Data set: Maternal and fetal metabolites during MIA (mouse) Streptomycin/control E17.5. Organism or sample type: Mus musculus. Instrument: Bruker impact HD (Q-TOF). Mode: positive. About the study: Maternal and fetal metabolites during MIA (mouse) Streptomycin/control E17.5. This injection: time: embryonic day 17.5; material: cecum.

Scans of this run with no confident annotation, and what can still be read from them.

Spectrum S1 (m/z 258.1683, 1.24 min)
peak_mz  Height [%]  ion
86.097  100.0  C5H12N+
258.172  49.6  C13H24NO4+ (precursor)
183.114  18.4
132.102  17.7  C6H14NO2+
197.136  15.9
242.149  15.7
175.121  15.4
84.085  14.7
198.111  14.3
84.044  12.9  C4H6NO+
Annotation: Best ion formula, uncertain: C13H24NO4+. This spectrum alone may not be enough to confirm it. Confidence 0.60.

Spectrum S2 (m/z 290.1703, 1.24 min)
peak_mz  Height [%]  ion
159.076  100.0  C6H11N2O3+
131.082  79.1  C5H11N2O2+
86.096  65.5  C5H12N+
290.169  57.3  C12H24N3O5+ (precursor)
132.101  51.9
120.083  31.2
144.103  25.0  C7H14NO2+
132.067  24.2  C5H10NO3+
288.197  24.2
201.122  23.1  C9H17N2O3+ (loss of C3H7NO2)
Annotation: Best ion formula, uncertain: C12H24N3O5+. Confidence 0.58.
Possible structures for C12H23N3O5 [M+H]+ (probability): Ser-Ala-Leu, CC(C)CC(NC(=O)C(C)NC(=O)C(N)CO)C(=O)O (0.20) | Ala-Ser-Ile, CCC(C)C(NC(=O)C(CO)NC(=O)C(C)N)C(=O)O (0.05) | Ser-Ala-Ile, CCC(C)C(NC(=O)C(C)NC(=O)C(N)CO)C(=O)O (0.04) | other (0.71)

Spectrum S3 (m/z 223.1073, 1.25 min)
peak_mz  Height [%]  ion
166.086  100.0  C9H12NO2+ (loss of C2H3NO)
120.081  52.4  C8H10N+
223.108  42.0  C11H15N2O3+ (precursor)
177.103  35.1  C10H13N2O+ (loss of CH2O2)
129.101  30.7
134.061  25.9  C8H8NO+ (loss of C3H7NO2)
178.119  15.9
86.097  14.7  C5H12N+
204.085  13.5
175.120  12.6
Annotation: [M+H]+ of C11H14N2O3; a weak lead is Glycyl-phenylalanine, NCC(=O)NC(Cc1ccccc1)C(=O)O or something close to it. Class: Carboxylic acids and derivatives. Confidence 0.57.
Possible structures for C11H14N2O3 [M+H]+ (probability): Glycyl-phenylalanine, NCC(=O)NC(Cc1ccccc1)C(=O)O (0.57) | other (0.43)

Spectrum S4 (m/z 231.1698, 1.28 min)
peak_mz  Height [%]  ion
231.170  100.0  C11H23N2O3+ (precursor)
86.097  69.7  C5H12N+
147.114  23.1  C6H15N2O2+ (loss of C5H8O)
132.103  14.4
84.083  10.5
101.071  9.1  C4H9N2O+
130.085  7.2
175.118  6.5
129.104  5.0
187.090  4.6
Annotation: C11H23N2O3+; most likely C11H22N2O3 as [M+H]+. No structure assigned. Class: Carboxylic acids and derivatives. Confidence 0.84.

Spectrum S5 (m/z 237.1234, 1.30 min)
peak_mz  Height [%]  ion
237.122  100.0  C12H17N2O3+ (precursor)
166.085  99.7  C9H12NO2+ (loss of C3H5NO)
220.131  54.8
120.081  44.9  C8H10N+
149.060  42.1  C9H9O2+ (loss of C3H8N2O)
86.096  20.3  C5H12N+
121.066  18.2  C8H9O+
192.088  15.8
147.113  15.3
201.120  13.6
Annotation: C12H17N2O3+; most likely C12H16N2O3 as [M+H]+. No structure assigned. Class: Carboxylic acids and derivatives. Confidence 0.84.
Possible structures for C12H16N2O3 [M+H]+ (probability): Ala-phe, CC(N)C(=O)NC(Cc1ccccc1)C(=O)O (0.14) | beta-Ala-Phe, NCCC(=O)NC(Cc1ccccc1)C(=O)O (0.11) | other (0.75)

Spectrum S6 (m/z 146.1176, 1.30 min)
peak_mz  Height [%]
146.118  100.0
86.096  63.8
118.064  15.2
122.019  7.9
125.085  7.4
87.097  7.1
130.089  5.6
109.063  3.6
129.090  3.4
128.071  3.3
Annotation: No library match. Formula candidates: C7H16NO2+, score 0.62. Top candidate: [M+H]+ of C7H15NO2. Under C7H16NO2+: fragment formulas: 129.090 C7H13O2+, 86.096 C5H12N+. Neutral losses: C2H4O2 to 86.096.

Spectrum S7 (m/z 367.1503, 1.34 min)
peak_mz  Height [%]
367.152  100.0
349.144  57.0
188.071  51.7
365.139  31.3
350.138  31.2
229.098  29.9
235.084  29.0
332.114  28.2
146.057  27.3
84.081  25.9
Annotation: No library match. No confident formula. Neutral losses: H2O + NH3 to 332.114. By mass alone: 84.081 C5H10N+.

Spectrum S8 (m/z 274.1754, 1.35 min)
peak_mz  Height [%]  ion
143.082  100.0  C6H11N2O2+
132.101  80.5  C6H14NO2+
175.119  68.5
130.087  65.8  C6H12NO2+
147.114  60.9  C6H15N2O2+
86.096  53.3  C5H12N+
129.101  52.4  C6H13N2O+
206.117  48.0
133.031  44.0
84.082  42.2
Annotation: C12H24N3O4+; most likely C12H23N3O4 as [M+H]+. No structure assigned. Confidence 0.80.
Possible structures for C12H23N3O4 [M+H]+ (probability): Ala-Ala-Leu, CC(C)CC(NC(=O)C(C)NC(=O)C(C)N)C(=O)O (0.15) | Ala-Ala-Ile, CCC(C)C(NC(=O)C(C)NC(=O)C(C)N)C(=O)O (0.07) | other (0.78)

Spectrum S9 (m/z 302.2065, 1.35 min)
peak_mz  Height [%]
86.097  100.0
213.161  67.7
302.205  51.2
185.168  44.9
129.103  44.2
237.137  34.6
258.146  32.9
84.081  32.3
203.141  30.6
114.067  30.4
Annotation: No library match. No confident formula. By mass alone: 129.103 C6H13N2O+, 86.097 C5H12N+, 84.081 C5H10N+.

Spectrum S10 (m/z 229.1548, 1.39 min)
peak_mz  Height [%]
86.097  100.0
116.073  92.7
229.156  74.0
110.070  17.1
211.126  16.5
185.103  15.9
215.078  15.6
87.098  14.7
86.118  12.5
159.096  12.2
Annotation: C11H21N2O3+; most likely C11H20N2O3 as [M+H]+. No structure assigned.

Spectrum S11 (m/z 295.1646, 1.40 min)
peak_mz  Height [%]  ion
86.097  100.0  C5H12N+
295.165  66.9  C15H23N2O4+ (precursor)
277.118  49.0
120.081  28.8  C8H10N+
166.085  21.5  C9H12NO2+
136.065  16.4
231.112  11.6  C13H15N2O2+ (loss of C2H8O2)
182.083  9.2  C9H12NO3+
278.123  8.8
272.171  7.5
Annotation: [M+H]+ of C15H22N2O4; probably H-Leu-Tyr-OH, CC(C)CC(N)C(=O)NC(Cc1ccc(O)cc1)C(=O)O or a near isomer. Class: Carboxylic acids and derivatives. Confidence 0.78.
Possible structures for C15H22N2O4 [M+H]+ (probability): H-Leu-Tyr-OH, CC(C)CC(N)C(=O)NC(Cc1ccc(O)cc1)C(=O)O (0.20) | Ile-Tyr, CCC(C)C(N)C(=O)NC(Cc1ccc(O)cc1)C(=O)O (0.10) | other (0.70)

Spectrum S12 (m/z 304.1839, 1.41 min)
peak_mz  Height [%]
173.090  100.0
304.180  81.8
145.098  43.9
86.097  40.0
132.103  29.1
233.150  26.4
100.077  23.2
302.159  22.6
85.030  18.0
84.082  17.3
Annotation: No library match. No confident formula. By mass alone: 132.103 C6H14NO2+, 100.077 C5H10NO+, 86.097 C5H12N+, 85.030 C4H5O2+, 84.082 C5H10N+.

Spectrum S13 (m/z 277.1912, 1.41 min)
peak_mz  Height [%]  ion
277.191  100.0  C16H25N2O2+ (precursor)
206.116  75.2  C12H16NO2+ (loss of C4H9N)
231.114  13.4
132.080  13.0  C9H10N+
188.072  9.8
136.077  8.2  C8H10NO+
84.044  6.8  C4H6NO+
159.096  6.1
130.086  6.0  C6H12NO2+
120.079  5.9
Annotation: Best ion formula, uncertain: C16H25N2O2+. Confidence 0.58.

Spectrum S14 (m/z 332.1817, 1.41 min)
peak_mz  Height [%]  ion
86.096  100.0  C5H12N+
203.102  78.0  C8H15N2O4+
132.102  67.7  C6H14NO2+
201.087  56.2  C8H13N2O4+
330.205  50.2
155.080  38.6
332.185  35.2  C14H26N3O6+ (precursor)
130.087  31.8  C6H12NO2+
175.108  31.6  C7H15N2O3+
173.091  30.0
Annotation: Best ion formula, uncertain: C14H26N3O6+. Confidence 0.87.
Possible structures for C14H25N3O6 [M+H]+ (probability): Glu-Ala-Leu, CC(C)CC(NC(=O)C(C)NC(=O)C(N)CCC(=O)O)C(=O)O (0.10) | Ala-Glu-Ile, CCC(C)C(NC(=O)C(CCC(=O)O)NC(=O)C(C)N)C(=O)O (0.04) | Glu-Ala-Ile, CCC(C)C(NC(=O)C(C)NC(=O)C(N)CCC(=O)O)C(=O)O (0.04) | other (0.82)

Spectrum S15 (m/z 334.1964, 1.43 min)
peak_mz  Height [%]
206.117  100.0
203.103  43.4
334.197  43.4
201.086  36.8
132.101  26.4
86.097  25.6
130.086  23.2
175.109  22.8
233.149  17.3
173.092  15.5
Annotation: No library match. Formula candidates: C14H28N3O6+, score 0.73. Top candidate: [M+H]+ of C14H27N3O6. Under C14H28N3O6+: fragments: 233.149 C10H21N2O4+, 206.117 C12H16NO2+, 203.103 C8H15N2O4+, 201.086 C8H13N2O4+, 175.109 C7H15N2O3+, 173.092 C7H13N2O3+, 132.101 C6H14NO2+, 130.086 C6H12NO2+, 86.097 C5H12N+.

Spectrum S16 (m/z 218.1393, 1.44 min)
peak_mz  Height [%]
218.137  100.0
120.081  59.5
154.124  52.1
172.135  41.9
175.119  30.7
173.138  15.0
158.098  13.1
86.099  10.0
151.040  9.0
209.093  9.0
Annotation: The ion is C10H20NO4+.

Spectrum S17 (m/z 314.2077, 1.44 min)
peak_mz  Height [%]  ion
314.206  100.0  C15H28N3O4+ (precursor)
110.073  23.4
136.075  23.1  C8H10NO+
156.076  19.8  C6H10N3O2+
312.673  15.7
268.203  15.1  C14H26N3O2+ (loss of CH2O2)
86.096  11.8  C5H12N+
175.118  11.2
312.187  9.0
132.081  8.3  C9H10N+
Annotation: Best ion formula, uncertain: C15H28N3O4+. Confidence 0.60.

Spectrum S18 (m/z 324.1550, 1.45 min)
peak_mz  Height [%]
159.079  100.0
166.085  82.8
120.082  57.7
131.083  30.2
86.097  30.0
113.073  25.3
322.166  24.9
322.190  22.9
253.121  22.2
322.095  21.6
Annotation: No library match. Formula candidates: C15H22N3O5+, score 0.62. Top candidate: [M+H]+ of C15H21N3O5. Under C15H22N3O5+: assigned ions: 166.085 C9H12NO2+, 131.083 C5H11N2O2+, 120.082 C8H10N+, 86.097 C5H12N+.

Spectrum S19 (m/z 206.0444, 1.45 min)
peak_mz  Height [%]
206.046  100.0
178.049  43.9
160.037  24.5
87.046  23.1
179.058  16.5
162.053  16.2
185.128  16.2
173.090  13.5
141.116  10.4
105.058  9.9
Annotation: C10H8NO4+; most likely C10H7NO4 as [M+H]+. No structure assigned.

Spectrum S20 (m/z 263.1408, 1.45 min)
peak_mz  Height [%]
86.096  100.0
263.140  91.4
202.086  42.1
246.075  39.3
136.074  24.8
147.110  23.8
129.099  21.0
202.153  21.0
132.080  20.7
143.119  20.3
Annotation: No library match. No confident formula. By mass alone: 143.119 C7H15N2O+, 86.096 C5H12N+.

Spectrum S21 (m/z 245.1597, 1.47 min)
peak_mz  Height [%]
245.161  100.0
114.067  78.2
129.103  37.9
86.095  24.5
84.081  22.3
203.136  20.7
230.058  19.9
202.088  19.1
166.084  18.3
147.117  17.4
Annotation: Best ion formula, uncertain: C10H21N4O3+. A better scan would help confirm this.

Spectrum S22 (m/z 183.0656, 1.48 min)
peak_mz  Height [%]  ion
165.055  100.0  C9H9O3+ (loss of H2O)
137.060  82.5  C8H9O2+ (loss of CH2O2)
183.066  20.8  C9H11O4+ (precursor)
123.046  20.4
159.968  18.5
122.067  9.0
123.089  9.0
141.958  8.3
177.980  7.9
131.975  7.7
Annotation: Best ion formula, uncertain: C9H11O4+. This spectrum alone may not be enough to confirm it. Confidence 0.56.
Possible structures for C9H10O4 [M+H]+ (probability): 3,5-Dihydroxyphenylpropionoic acid, O=C(O)CCc1cc(O)cc(O)c1 (0.21) | Dihydrocaffeic acid, O=C(O)CCc1ccc(O)c(O)c1 (0.07) | other (0.72)

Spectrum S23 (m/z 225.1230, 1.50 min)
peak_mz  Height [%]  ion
225.123  100.0  C11H17N2O3+ (precursor)
132.081  56.1  C9H10N+ (loss of C2H7NO3)
134.096  44.2  C9H12N+ (loss of C2H5NO3)
161.105  39.6
215.133  28.2
197.128  27.7  C10H17N2O2+ (loss of CO)
130.085  21.3  C6H12NO2+ (loss of C5H5NO)
207.102  21.3
126.055  20.6  C6H8NO2+ (loss of C5H9NO)
84.080  18.8  C5H10N+
Annotation: The ion is C11H17N2O3+. A better scan would help confirm this. Confidence 0.92.

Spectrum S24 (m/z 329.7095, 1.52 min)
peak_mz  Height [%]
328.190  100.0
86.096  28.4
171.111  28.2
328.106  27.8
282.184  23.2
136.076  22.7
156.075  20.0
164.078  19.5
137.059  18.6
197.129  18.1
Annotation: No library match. No confident formula. By mass alone: 86.096 C5H12N+.

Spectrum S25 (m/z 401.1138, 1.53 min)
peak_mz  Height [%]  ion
303.137  100.0  C13H23N2O4S+ (loss of H3PO4)
401.113  44.5  C13H26N2O8PS+ (precursor)
159.057  17.2
304.138  13.3
184.098  12.2  C9H14NO3+
142.087  11.4  C7H12NO2+
187.106  9.6  C8H15N2O3+
175.056  9.2
201.070  6.1
261.126  6.1
Annotation: Tentatively S-acetylphosphopantotheine, CC(=O)SCCNC(=O)CCNC(=O)C(O)C(C)(C)COP(=O)(O)O (C13H25N2O8PS, [M+H]+). Confidence 0.62.
Possible structures for C13H25N2O8PS [M+H]+ (probability): S-acetylphosphopantotheine, CC(=O)SCCNC(=O)CCNC(=O)C(O)C(C)(C)COP(=O)(O)O (0.62) | CC(=O)SCCNC(=O)CCNC(=O)C(O)CC(C)(C)OP(=O)(O)O (0.03) | other (0.35)

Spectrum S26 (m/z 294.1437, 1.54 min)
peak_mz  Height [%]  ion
166.086  100.0  C9H12NO2+
86.098  90.1  C5H12N+
120.081  80.7  C8H10N+
136.075  50.5  C8H10NO+
223.109  44.9  C11H15N2O3+ (loss of C3H5NO)
188.069  39.6
191.119  32.9  C11H15N2O+
247.123  19.3
173.125  19.1
278.114  17.9  C13H16N3O4+ (loss of CH4)
Annotation: Best ion formula, uncertain: C14H20N3O4+. Confidence 0.58.
Possible structures for C14H19N3O4 [M+H]+ (probability): Ala-Gly-Phe, CC(N)C(=O)NCC(=O)NC(Cc1ccccc1)C(=O)O (0.19) | Ala-Phe-Gly, CC(N)C(=O)NC(Cc1ccccc1)C(=O)NCC(=O)O (0.06) | Gln-Phe, NC(=O)CCC(N)C(=O)NC(Cc1ccccc1)C(=O)O (0.05) | other (0.70)

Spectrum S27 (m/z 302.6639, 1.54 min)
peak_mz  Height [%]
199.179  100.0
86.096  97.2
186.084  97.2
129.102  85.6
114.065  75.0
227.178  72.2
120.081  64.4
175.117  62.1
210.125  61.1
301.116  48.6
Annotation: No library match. No confident formula. By mass alone: 86.096 C5H12N+.

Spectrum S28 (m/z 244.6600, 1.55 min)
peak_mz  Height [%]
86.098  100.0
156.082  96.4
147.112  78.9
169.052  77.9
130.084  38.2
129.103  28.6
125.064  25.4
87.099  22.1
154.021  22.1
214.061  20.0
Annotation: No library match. No confident formula.

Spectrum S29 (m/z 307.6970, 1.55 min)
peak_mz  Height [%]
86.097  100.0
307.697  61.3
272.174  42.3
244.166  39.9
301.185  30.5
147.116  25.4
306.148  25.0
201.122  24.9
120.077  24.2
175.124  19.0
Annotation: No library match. No confident formula. By mass alone: 86.097 C5H12N+.

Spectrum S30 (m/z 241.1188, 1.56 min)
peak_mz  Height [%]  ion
134.097  100.0  C9H12N+
197.130  83.2  C10H17N2O2+ (loss of CO2)
169.049  29.0  C8H9O4+ (loss of C3H8N2)
156.071  25.9
86.098  24.5  C5H12N+
130.086  22.7  C6H12NO2+
180.098  22.4
151.042  19.9
199.173  18.2
126.055  17.8  C6H8NO2+
Annotation: Best ion formula, uncertain: C11H17N2O4+. Confidence 0.84.

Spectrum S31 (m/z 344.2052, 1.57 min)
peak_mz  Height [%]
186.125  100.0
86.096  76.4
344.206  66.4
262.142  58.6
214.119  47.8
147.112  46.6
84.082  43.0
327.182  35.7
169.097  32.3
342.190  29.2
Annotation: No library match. No confident formula. By mass alone: 147.112 C6H15N2O2+, 86.096 C5H12N+, 84.082 C5H10N+.

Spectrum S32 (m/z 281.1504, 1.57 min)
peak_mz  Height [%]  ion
281.150  100.0  C14H21N2O4+ (precursor)
86.096  63.3  C5H12N+
147.090  38.0
84.082  21.3
129.102  21.3  C6H13N2O+
114.067  19.3
147.114  19.1  C6H15N2O2+
170.060  14.5  C11H8NO+
130.088  14.3
120.080  13.6  C8H10N+
Annotation: Best ion formula, uncertain: C14H21N2O4+. A better scan would help confirm this. Confidence 0.74.

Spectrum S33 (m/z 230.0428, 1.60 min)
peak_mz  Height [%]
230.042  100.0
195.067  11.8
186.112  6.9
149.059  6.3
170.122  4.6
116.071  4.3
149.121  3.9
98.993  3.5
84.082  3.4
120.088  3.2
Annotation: The ion is C10H9NNaO4+. Another ion of the same compound would help confirm this.

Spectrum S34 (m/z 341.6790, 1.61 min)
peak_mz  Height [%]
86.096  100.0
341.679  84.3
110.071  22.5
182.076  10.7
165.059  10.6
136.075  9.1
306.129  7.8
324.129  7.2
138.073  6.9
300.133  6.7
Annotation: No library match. No confident formula. By mass alone: 86.096 C5H12N+.
